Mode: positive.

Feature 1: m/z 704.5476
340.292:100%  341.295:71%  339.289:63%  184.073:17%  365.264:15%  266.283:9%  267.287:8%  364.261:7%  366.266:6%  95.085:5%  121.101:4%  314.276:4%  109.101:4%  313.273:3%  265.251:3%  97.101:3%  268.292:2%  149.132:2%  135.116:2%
Best ion formula, uncertain: C39H77NO7P+. What was isolated is the M+2 isotope of that ion. (p = 0.81). Retention time: 3462 s.

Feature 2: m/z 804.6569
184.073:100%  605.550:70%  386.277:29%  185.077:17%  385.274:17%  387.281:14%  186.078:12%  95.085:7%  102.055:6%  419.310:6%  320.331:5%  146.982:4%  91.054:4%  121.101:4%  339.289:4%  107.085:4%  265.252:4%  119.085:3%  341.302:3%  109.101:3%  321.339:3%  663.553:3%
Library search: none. Formula: undetermined. Small ions: 102.055 C4H8NO2+, 95.085 C7H11+. Retention time: 3466 s.

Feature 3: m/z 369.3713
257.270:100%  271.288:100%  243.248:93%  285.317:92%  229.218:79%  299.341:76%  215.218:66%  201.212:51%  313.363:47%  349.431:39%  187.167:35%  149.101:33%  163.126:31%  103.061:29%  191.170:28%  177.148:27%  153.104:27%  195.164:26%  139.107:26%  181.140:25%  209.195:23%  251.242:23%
Best ion formula, uncertain: C24H49O2+. A better scan would help confirm this. Much of the strong signal is not assigned to this ion. Retention time: 3477 s.

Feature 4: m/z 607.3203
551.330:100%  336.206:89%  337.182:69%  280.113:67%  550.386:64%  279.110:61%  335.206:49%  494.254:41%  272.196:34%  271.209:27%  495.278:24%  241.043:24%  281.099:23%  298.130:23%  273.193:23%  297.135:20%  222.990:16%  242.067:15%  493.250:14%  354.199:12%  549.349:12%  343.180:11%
Best ion formula, uncertain: C33H51O6P2+. What was isolated is the M+2 isotope of that ion. Retention time: 3480 s.

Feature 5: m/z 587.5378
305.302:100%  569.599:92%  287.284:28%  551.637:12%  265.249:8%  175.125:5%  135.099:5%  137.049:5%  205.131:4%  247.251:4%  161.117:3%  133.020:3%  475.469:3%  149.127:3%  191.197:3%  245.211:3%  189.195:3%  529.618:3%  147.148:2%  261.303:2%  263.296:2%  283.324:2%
Best ion formula, uncertain: C39H71O3+. A better scan would help confirm this. Much of the strong signal is not assigned to this ion. Retention time: 3485 s.

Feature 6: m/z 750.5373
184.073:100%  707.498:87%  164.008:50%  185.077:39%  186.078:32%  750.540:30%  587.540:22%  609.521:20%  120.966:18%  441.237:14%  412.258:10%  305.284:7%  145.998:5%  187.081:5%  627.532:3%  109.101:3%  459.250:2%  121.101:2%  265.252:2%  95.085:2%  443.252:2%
Best ion formula, uncertain: C41H78NNaO7P+. Likely class: Glycerophospholipids. A better scan would help confirm this. (p = 0.81). Retention time: 3486 s.
Peak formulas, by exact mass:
- m/z 145.998 C2H6NNaO3P+
- m/z 164.008 C2H8NNaO4P+
- m/z 305.284 C21H37O+
- m/z 412.258 C20H40NNaO4P+
- m/z 441.237 C21H39NaO6P+
- m/z 587.540 C39H71O3+ (C2H7NNaO4P lost)
- m/z 609.521 C39H70NaO3+ (C2H8NO4P lost)
- m/z 707.498 C39H73NaO7P+ (C2H5N lost)
- m/z 750.540 C41H78NNaO7P+ precursor

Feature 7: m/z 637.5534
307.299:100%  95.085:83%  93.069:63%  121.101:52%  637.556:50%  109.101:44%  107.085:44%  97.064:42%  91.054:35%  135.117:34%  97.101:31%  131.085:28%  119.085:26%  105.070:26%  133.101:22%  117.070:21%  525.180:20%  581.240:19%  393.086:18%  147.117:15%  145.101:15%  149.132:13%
Best ion formula, uncertain: C43H73O3+. Retention time: 3508 s.
Peak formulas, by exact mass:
- m/z 91.054 C7H7+
- m/z 93.069 C7H9+
- m/z 95.085 C7H11+
- m/z 97.064 C6H9O+
- m/z 97.101 C7H13+
- m/z 105.070 C8H9+
- m/z 107.085 C8H11+
- m/z 109.101 C8H13+
- m/z 117.070 C9H9+
- m/z 119.085 C9H11+
- m/z 121.101 C9H13+
- m/z 131.085 C10H11+
- m/z 133.101 C10H13+
- m/z 135.117 C10H15+
- m/z 145.101 C11H13+
- m/z 147.117 C11H15+
- m/z 149.132 C11H17+
- m/z 307.299 C21H39O+
- m/z 637.556 C43H73O3+ precursor

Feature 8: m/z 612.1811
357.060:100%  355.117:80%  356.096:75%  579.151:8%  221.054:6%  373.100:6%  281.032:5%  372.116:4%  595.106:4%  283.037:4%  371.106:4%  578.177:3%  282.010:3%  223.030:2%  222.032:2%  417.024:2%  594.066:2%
Reads as siloxane background ion. A better scan would help confirm this. (p = 0.93). Retention time: 3517 s.

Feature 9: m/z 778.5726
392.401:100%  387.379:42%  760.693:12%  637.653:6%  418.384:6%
Composition C45H81NO7P+; not identified further. Likely class: Glycerophospholipids. A better scan would help confirm this. (p = 0.98). Retention time: 3519 s.

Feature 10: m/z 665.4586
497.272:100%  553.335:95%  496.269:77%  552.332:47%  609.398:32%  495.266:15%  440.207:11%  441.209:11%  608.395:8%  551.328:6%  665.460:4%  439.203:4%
Best ion formula, uncertain: C42H64O4P+. What was isolated is the M+2 isotope of that ion. Retention time: 3523 s.

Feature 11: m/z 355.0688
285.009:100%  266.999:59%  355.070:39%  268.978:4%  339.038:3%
Reads as siloxane background ion. (p = 0.95). Retention time: 3524 s.

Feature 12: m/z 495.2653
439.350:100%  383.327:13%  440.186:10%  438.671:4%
Composition C30H40O4P+; not identified further. A better scan would help confirm this. Much of the strong signal is not assigned to this ion. Retention time: 3530 s.

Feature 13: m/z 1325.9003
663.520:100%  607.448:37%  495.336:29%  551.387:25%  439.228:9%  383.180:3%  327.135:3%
Best ion formula, uncertain: C84H127O8P2+. Another ion of the same compound would help confirm this. Much of the strong signal is not assigned to this ion. Retention time: 3532 s.

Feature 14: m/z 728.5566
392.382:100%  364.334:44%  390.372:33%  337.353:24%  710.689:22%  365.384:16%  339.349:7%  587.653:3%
Best ion formula, uncertain: C41H79NO7P+. A better scan would help confirm this. Much of the strong signal is not assigned to this ion. Retention time: 3533 s.

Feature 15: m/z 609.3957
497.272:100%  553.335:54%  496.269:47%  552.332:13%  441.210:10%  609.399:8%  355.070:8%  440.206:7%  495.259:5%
Best ion formula, uncertain: C38H56O4P+. What was isolated is the M+2 isotope of that ion. Retention time: 3533 s.

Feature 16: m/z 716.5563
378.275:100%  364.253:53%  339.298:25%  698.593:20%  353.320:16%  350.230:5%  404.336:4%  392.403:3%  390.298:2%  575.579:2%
Likely formula C40H78NO7P ([M+H]+, ion C40H79NO7P+). A better scan would help confirm this. (p = 0.93). Retention time: 3542 s.
Peak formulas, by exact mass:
- m/z 353.320 C26H41+
- m/z 378.275 C19H41NO4P+

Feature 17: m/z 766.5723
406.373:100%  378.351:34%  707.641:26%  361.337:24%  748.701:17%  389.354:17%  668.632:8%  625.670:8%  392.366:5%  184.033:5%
Best ion formula, uncertain: C44H81NO7P+. Likely class: Glycerophospholipids. (p = 0.85). Retention time: 3546 s.

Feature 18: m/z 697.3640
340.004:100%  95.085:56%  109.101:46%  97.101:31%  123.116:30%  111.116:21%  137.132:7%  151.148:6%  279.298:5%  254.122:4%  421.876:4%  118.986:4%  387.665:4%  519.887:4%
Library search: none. Formula: undetermined. Small ions: 151.148 C11H19+, 137.132 C10H17+, 123.116 C9H15+, 111.116 C8H15+, 109.101 C8H13+, 97.101 C7H13+, 95.085 C7H11+. Retention time: 3561 s.

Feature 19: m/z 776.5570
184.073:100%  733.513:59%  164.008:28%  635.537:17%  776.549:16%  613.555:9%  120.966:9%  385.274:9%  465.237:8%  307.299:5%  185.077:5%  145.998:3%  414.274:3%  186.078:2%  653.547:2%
Best ion formula, uncertain: C45H79NO7P+. A better scan would help confirm this. (p = 0.70). Retention time: 3566 s.
Peak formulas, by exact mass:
- m/z 184.073 C5H15NO4P+
- m/z 307.299 C21H39O+
- m/z 385.274 C25H37O3+
- m/z 613.555 C41H73O3+ (C4H6NO4P lost)
- m/z 733.513 C43H74O7P+ (C2H5N lost)
- m/z 776.549 C45H79NO7P+ precursor

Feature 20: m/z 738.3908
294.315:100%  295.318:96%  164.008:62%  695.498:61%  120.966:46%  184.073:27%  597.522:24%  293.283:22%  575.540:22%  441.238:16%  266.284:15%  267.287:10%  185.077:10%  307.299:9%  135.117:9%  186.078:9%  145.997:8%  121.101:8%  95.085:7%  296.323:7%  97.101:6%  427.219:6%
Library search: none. Formula: undetermined. Small ions: 135.117 C10H15+, 121.101 C9H13+, 97.101 C7H13+, 95.085 C7H11+. Retention time: 3567 s.

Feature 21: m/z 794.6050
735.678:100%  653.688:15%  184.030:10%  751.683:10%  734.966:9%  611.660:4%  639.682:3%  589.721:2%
Composition C46H85NO7P+; not identified further. A better scan would help confirm this. Much of the strong signal is not assigned to this ion. Retention time: 3571 s.

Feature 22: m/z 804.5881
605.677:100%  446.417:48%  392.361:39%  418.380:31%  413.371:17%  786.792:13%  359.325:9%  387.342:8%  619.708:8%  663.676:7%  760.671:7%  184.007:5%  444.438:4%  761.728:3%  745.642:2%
Composition C47H83NO7P+; not identified further. A better scan would help confirm this. Much of the strong signal is not assigned to this ion. Retention time: 3575 s.

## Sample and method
Sample origin: Homo sapiens
Instrument: LTQ Orbitrap Velos
Study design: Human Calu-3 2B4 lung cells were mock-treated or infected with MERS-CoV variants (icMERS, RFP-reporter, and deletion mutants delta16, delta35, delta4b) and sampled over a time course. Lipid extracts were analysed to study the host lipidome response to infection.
Material: Calu-3 2B4 cells
Time: 7 hours
Method: lipidomics, positive mode
Treatment: mock infection
Data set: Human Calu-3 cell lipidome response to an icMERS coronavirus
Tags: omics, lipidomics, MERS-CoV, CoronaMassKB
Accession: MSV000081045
